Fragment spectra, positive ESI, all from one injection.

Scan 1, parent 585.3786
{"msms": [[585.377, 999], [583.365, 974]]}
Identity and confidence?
Ranked ion formulas (unconfirmed): C28H58O10P+ (100% of fragment height); C35H53O7+ (100% of fragment height). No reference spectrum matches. It comes off at 4.7 min.

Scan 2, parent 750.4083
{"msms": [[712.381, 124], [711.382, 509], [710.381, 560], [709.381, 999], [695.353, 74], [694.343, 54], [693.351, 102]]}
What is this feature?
Ranked ion formulas (unconfirmed): C32H65NO16P+ (100% of fragment height). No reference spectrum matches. It comes off at 5.5 min.

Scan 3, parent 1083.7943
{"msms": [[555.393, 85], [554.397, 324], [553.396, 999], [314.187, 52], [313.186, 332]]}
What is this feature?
Ion formula probably C60H116NaO10S2+. This ion alone may not settle the call. Some main peaks are unassigned, so the spectrum may be mixed. It comes off at 5.8 min.

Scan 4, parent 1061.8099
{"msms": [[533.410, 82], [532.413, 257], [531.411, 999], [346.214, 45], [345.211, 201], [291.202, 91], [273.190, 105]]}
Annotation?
Main product ions: 345.211 C18H33O4S+, 273.190 C15H29O2S+. Ion formula probably C60H117O10S2+. Some main peaks are unassigned, so the spectrum may be mixed. It comes off at 5.8 min.

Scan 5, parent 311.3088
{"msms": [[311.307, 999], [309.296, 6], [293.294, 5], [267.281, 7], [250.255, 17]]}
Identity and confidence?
Ion formula probably C19H39N2O+. It comes off at 3.2 min.

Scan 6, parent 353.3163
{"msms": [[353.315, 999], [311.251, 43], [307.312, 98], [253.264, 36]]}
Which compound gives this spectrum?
Ion formula probably C21H41N2O2+. It comes off at 3.3 min.

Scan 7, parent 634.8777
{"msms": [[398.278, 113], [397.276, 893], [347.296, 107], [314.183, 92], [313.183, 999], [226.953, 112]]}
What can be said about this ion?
Likely inorganic or metal-containing ion. A better scan would help confirm this. It comes off at 8.6 min.

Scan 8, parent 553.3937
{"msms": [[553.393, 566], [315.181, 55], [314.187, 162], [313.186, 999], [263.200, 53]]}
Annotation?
C30H58NaO5S+; most likely C30H58O5S as [M+Na]+. No structure assigned. It comes off at 5.8 min.
Ranked candidates for C30H58O5S [M+Na]+: Didodecyl 3,3'-sulphinylbispropionate, CCCCCCCCCCCCOC(=O)CC[S+]([O-])CCC(=O)OCCCCCCCCCCCC, p=0.37 | other, p=0.63

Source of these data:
Source given for the study: Marine Actinomycetes
Acquired on: micrOTOF-Q II
Preparation in this study: Small-scale cultures in ISP2 medium extracted with butanol; analysed by LC-MS on a micrOTOF-Q II.
Material: culture extract
Medium: ISP2
Strain: cnh759
Extract: butanol
Title: 1000Actinomycetes-Butanol
